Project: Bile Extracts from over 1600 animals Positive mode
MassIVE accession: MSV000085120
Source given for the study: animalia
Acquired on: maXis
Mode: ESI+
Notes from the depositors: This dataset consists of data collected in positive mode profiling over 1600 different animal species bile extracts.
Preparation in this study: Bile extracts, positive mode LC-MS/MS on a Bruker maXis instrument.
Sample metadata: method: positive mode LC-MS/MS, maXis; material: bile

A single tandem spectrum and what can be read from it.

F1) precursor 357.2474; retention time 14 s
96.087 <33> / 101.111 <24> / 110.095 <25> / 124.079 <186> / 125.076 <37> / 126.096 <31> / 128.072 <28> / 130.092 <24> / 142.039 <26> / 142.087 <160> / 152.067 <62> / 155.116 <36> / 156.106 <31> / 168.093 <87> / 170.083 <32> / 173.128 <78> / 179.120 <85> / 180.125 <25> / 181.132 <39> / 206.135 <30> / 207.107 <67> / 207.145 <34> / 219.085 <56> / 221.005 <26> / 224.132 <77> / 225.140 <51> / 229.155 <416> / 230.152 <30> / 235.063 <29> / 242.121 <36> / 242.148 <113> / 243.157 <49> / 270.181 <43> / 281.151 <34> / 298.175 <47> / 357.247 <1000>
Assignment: Mass differences fit C3H9N to 298.175. Small ions: 128.072 C6H10NO2+.
